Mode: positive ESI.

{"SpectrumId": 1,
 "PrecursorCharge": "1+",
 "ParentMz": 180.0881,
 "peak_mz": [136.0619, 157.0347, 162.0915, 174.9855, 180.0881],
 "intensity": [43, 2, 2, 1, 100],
 "ann": ["C5H6N5+ (loss of C2H4O)", "", "", "", "C7H10N5O+ precursor"]}
ID: Tentative composition C7H10N5O+. Retention 19 s.
Candidates for C7H9N5O [M+H]+, with the chance of each: 2-(6-aminopurin-9-yl)ethanol, Nc1ncnc2c1ncn2CCO: 29%; 2-(6-imino-7H-purin-1-yl)ethanol, N=c1c2[nH]cnc2ncn1CCO: 11%; none of these: 60%

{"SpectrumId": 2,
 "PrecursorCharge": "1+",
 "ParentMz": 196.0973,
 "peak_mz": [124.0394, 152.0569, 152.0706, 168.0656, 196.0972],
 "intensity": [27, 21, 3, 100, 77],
 "ann": ["C6H6NO2+ (loss of C4H8O)", "", "", "C8H10NO3+ (loss of C2H4)", "C10H14NO3+ precursor"]}
ID: C10H14NO3+; most likely C10H14NO3 as [M]+. No structure assigned. Retention 22 s.
Candidates for C10H14NO3 [M]+, with the chance of each: CCOC(=O)c1ccc[n+](CCO)c1 (in silico): 17%; CCOC(=O)c1cc[n+](CCO)cc1 (in silico): 4%; none of these: 79%

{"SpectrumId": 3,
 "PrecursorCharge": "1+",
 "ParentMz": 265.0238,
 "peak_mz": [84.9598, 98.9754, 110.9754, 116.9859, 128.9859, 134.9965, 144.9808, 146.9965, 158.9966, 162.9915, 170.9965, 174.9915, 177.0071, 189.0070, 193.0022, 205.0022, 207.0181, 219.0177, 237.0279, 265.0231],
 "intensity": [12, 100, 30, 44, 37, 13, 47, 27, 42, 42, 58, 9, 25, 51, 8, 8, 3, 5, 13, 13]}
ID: Reads as calcium adduct ion (CaC7H13O8+). Retention 24 s.

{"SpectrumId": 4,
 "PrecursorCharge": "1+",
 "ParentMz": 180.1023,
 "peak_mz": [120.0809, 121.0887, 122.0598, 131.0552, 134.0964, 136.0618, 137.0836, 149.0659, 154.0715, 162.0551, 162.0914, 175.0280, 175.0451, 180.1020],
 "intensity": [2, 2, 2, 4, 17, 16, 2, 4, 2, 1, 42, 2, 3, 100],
 "ann": ["C8H10N+ (loss of C2H4O2)", "", "C7H8NO+ (loss of C3H6O)", "", "C9H12N+ (loss of CH2O2)", "", "", "", "", "", "C10H12NO+ (loss of H2O)", "", "", "C10H14NO2+ precursor"]}
ID: C10H14NO2+; most likely C10H13NO2 as [M+H]+. No structure assigned. Retention 27 s.
Candidates for C10H13NO2 [M+H]+, with the chance of each: Maltoxazine, O=C1CCC2=C1N1CCCC1OC2: 6%; CC(O)=C1CC(=O)C2=C1CCCN2: 4%; none of these: 90%

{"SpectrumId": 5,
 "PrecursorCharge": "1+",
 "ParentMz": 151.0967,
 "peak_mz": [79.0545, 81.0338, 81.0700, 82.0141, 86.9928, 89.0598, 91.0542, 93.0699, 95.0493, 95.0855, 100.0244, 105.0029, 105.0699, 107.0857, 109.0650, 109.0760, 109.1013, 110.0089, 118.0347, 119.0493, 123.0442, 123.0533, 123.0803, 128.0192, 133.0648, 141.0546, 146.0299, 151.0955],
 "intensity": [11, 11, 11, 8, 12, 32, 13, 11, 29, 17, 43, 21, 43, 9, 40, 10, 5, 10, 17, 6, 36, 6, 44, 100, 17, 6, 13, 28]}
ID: Tentative composition C6H15O4+. Some main peaks are unassigned, so the spectrum may be mixed. Retention 29 s.

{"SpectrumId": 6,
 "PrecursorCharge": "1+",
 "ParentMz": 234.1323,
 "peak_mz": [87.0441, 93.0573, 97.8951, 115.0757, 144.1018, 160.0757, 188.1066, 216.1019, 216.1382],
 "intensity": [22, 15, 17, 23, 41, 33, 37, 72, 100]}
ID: By mass alone: 144.1018 C7H14NO2+, 115.0757 C6H11O2+, 87.0441 C4H7O2+. Retention 34 s.

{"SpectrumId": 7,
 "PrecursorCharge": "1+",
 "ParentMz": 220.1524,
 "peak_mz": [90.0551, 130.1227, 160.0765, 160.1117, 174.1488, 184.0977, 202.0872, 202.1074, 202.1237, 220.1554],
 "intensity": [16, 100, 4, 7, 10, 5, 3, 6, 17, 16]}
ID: By mass alone: 174.1488 C9H20NO2+, 130.1227 C7H16NO+. Retention 35 s.

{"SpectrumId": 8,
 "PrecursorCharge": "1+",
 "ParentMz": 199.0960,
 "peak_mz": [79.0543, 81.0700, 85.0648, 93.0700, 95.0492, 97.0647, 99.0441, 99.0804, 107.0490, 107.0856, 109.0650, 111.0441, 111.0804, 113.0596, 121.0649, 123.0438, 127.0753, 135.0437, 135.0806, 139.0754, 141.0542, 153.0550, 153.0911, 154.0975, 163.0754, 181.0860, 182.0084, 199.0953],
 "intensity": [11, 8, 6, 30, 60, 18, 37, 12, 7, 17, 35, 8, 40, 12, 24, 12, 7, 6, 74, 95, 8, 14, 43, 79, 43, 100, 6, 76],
 "ann": ["C6H7+", "C6H9+", "C5H9O+", "C7H9+", "C6H7O+", "C6H9O+", "C5H7O2+", "C6H11O+", "C7H7O+ (loss of C3H8O3)", "C8H11+ (loss of C2H4O4)", "C7H9O+ (loss of C3H6O3)", "C6H7O2+ (loss of C4H8O2)", "C7H11O+ (loss of C3H4O3)", "C6H9O2+ (loss of C4H6O2)", "C8H9O+ (loss of C2H6O3)", "C7H7O2+ (loss of C3H8O2)", "C7H11O2+ (loss of C3H4O2)", "C8H7O2+ (loss of C2H8O2)", "", "C8H11O2+ (loss of C2H4O2)", "C7H9O3+ (loss of C3H6O)", "C8H9O3+ (loss of C2H6O)", "C9H13O2+ (loss of CH2O2)", "", "C10H11O2+ (loss of 2 H2O)", "C10H13O3+ (loss of H2O)", "", "C10H15O4+ precursor"]}
ID: C10H15O4+; most likely C10H14O4 as [M+H]+. No structure assigned. Retention 40 s.

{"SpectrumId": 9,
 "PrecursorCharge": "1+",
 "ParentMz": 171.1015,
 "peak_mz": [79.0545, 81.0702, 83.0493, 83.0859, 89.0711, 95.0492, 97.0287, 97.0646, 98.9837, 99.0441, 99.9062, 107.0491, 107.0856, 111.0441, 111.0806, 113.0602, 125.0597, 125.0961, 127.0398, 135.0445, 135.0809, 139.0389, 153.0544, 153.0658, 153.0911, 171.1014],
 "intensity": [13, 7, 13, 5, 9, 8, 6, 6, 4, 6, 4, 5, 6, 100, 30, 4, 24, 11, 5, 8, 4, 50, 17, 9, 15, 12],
 "ann": ["C6H7+ (loss of C3H8O3)", "C6H9+ (loss of C3H6O3)", "C5H7O+ (loss of C4H8O2)", "C6H11+ (loss of C3H4O3)", "", "C6H7O+ (loss of C3H8O2)", "C5H5O2+ (loss of C4H10O)", "C6H9O+ (loss of C3H6O2)", "", "C5H7O2+ (loss of C4H8O)", "", "C7H7O+ (loss of C2H8O2)", "C8H11+ (loss of CH2O2 + H2O)", "C6H7O2+ (loss of C3H8O)", "C7H11O+ (loss of C2H4O2)", "C6H9O2+ (loss of C3H6O)", "C7H9O2+ (loss of C2H6O)", "C8H13O+ (loss of CH2O2)", "C6H7O3+ (loss of C3H8)", "", "", "", "", "", "C9H13O2+ (loss of H2O)", "C9H15O3+ precursor"]}
ID: C9H15O3+; most likely C9H14O3 as [M+H]+. No structure assigned. Retention 41 s.

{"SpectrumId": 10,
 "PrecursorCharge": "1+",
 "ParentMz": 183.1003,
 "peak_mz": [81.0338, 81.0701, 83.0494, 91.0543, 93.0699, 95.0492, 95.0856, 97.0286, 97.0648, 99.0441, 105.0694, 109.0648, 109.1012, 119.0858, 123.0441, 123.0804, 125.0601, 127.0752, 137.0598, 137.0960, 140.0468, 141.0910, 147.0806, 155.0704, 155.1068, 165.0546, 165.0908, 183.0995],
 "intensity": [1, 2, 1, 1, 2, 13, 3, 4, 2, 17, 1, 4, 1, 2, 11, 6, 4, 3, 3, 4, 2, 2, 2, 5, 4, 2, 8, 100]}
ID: Precursor loses H2O to 165.0908, CH2O2 to 137.0960. By mass alone: 155.1068 C9H15O2+, 155.0704 C8H11O3+, 141.0910 C8H13O2+, 137.0960 C9H13O+, 127.0752 C7H11O2+, 125.0601 C7H9O2+, 123.0441 C7H7O2+, 119.0858 C9H11+, 109.1012 C8H13+, 109.0648 C7H9O+, 105.0694 C8H9+, 99.0441 C5H7O2+, 97.0648 C6H9O+, 97.0286 C5H5O2+, 95.0856 C7H11+, 95.0492 C6H7O+, 93.0699 C7H9+, 91.0543 C7H7+, 83.0494 C5H7O+, 81.0701 C6H9+. Retention 48 s.

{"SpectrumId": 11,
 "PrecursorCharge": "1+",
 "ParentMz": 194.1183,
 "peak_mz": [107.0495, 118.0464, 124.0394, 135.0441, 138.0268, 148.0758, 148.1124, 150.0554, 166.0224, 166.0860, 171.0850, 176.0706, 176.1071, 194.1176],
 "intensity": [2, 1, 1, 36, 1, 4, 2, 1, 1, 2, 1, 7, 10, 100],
 "ann": ["C7H7O+ (loss of C4H9NO)", "", "", "C8H7O2+ (loss of C3H9N)", "", "C9H10NO+ (loss of C2H6O)", "C10H14N+ (loss of CH2O2)", "", "", "C9H12NO2+ (loss of C2H4)", "", "", "C11H14NO+ (loss of H2O)", "C11H16NO2+ precursor"]}
ID: C11H16NO2+; most likely C11H15NO2 as [M+H]+. No structure assigned. Retention 53 s.
Candidates for C11H15NO2 [M+H]+, with the chance of each: 2-phenyl-2-(propylamino)acetic acid, CCCNC(C(=O)O)c1ccccc1: 14%; 2-phenyl-2-(trimethylazaniumyl)acetate, C[N+](C)(C)C(C(=O)[O-])c1ccccc1: 7%; none of these: 79%

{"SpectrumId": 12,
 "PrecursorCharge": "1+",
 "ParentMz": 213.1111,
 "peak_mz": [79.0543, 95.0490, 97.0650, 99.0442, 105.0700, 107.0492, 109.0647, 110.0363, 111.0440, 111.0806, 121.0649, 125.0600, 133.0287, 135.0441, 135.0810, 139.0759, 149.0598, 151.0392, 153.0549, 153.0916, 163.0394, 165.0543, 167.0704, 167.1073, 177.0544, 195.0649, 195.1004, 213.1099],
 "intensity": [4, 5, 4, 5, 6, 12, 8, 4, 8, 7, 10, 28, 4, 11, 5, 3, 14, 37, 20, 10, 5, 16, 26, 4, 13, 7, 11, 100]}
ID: Precursor loses H2O to 195.1004. By mass alone: 167.1073 C10H15O2+, 153.0916 C9H13O2+, 153.0549 C8H9O3+, 139.0759 C8H11O2+, 125.0600 C7H9O2+, 121.0649 C8H9O+, 111.0806 C7H11O+, 111.0440 C6H7O2+, 109.0647 C7H9O+, 107.0492 C7H7O+, 105.0700 C8H9+, 99.0442 C5H7O2+, 97.0650 C6H9O+, 95.0490 C6H7O+, 79.0543 C6H7+. Retention 55 s.

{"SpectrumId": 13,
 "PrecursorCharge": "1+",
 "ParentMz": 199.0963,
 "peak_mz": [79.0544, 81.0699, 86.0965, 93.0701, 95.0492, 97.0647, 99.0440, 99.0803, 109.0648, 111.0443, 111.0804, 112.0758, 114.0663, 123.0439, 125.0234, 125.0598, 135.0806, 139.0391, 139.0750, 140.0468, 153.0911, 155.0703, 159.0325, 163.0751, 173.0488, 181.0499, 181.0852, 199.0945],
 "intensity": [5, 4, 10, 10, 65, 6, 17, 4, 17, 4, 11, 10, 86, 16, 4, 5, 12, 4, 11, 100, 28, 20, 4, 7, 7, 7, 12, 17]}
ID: Precursor loses H2O to 181.0852, CH2O2 to 153.0911, C2H4O2 to 139.0750. By mass alone: 155.0703 C8H11O3+, 123.0439 C7H7O2+, 111.0804 C7H11O+, 109.0648 C7H9O+, 99.0440 C5H7O2+, 97.0647 C6H9O+, 95.0492 C6H7O+, 93.0701 C7H9+. Retention 55 s.

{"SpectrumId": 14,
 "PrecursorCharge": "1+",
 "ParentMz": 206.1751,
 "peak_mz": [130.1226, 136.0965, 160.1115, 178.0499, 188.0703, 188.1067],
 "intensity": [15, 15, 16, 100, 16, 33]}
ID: Tentative composition C10H24NO3+. A better scan would help confirm this. Retention 56 s.

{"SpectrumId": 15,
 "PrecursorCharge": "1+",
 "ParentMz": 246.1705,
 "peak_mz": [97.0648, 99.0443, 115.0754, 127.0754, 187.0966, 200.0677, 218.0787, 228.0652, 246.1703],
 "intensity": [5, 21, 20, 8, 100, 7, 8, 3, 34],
 "ann": ["C6H9O+", "C5H7O2+", "C6H11O2+", "C7H11O2+", "C9H15O4+ (loss of C3H9N)", "", "", "", "C12H24NO4+ precursor"]}
ID: C12H24NO4+; most likely C12H24NO4 as [M]+. No structure assigned. Retention 58 s.

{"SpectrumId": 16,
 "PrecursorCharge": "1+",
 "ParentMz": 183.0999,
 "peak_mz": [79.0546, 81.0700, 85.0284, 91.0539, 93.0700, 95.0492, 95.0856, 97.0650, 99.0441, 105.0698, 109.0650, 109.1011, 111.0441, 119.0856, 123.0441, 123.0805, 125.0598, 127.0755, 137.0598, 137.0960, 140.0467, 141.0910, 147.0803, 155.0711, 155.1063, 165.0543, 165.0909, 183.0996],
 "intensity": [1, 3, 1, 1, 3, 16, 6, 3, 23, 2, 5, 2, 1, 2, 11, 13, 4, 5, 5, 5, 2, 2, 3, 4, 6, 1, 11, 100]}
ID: By mass alone: 141.0910 C8H13O2+, 137.0960 C9H13O+, 127.0755 C7H11O2+, 125.0598 C7H9O2+, 123.0441 C7H7O2+, 119.0856 C9H11+, 111.0441 C6H7O2+, 109.1011 C8H13+, 109.0650 C7H9O+, 105.0698 C8H9+, 99.0441 C5H7O2+, 97.0650 C6H9O+, 95.0856 C7H11+, 95.0492 C6H7O+, 93.0700 C7H9+, 91.0539 C7H7+, 85.0284 C4H5O2+, 81.0700 C6H9+, 79.0546 C6H7+. Retention 59 s.

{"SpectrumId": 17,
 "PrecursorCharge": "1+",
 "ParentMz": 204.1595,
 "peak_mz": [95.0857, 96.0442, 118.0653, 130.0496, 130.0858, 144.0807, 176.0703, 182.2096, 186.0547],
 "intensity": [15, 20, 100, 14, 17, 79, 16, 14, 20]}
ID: Tentative composition C10H22NO3+. Retention 60 s.

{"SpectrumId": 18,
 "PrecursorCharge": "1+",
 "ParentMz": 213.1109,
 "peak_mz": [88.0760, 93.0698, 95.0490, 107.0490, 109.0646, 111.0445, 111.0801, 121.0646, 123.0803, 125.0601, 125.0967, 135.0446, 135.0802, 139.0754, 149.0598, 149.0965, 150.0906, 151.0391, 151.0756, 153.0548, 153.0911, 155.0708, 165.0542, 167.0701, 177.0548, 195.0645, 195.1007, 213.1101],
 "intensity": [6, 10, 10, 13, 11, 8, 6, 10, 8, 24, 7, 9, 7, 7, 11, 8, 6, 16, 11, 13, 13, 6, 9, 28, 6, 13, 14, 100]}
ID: Tentative composition C9H18NaO4+. A better scan would help confirm this. Retention 61 s.

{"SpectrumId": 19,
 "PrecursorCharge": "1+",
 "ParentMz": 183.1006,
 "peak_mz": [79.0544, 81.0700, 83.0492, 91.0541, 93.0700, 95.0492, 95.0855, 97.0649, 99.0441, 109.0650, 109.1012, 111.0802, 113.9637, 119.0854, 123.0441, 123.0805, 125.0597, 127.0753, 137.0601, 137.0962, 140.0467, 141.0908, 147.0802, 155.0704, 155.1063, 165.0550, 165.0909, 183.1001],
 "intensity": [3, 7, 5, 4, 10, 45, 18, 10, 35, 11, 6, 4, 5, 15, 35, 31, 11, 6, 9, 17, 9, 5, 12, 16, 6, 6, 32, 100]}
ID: Precursor loses H2O to 165.0909, C2H4 to 155.0704, CH2O2 to 137.0962, CH2O2 + H2O to 119.0854. By mass alone: 155.0704 C8H11O3+, 137.0962 C9H13O+, 137.0601 C8H9O2+, 127.0753 C7H11O2+, 125.0597 C7H9O2+, 123.0441 C7H7O2+, 119.0854 C9H11+, 111.0802 C7H11O+, 109.1012 C8H13+, 109.0650 C7H9O+, 99.0441 C5H7O2+, 97.0649 C6H9O+, 95.0855 C7H11+, 95.0492 C6H7O+, 93.0700 C7H9+, 91.0541 C7H7+, 83.0492 C5H7O+, 81.0700 C6H9+, 79.0544 C6H7+. Retention 64 s.

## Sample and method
Source given for the study: Homo sapiens
MS platform: Q Exactive
Study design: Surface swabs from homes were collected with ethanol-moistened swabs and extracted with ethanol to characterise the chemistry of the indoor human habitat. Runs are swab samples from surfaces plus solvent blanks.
Setting: house
Extract: ethanol
Material: surface swab
Data set: Homechem LCMS data
Tags: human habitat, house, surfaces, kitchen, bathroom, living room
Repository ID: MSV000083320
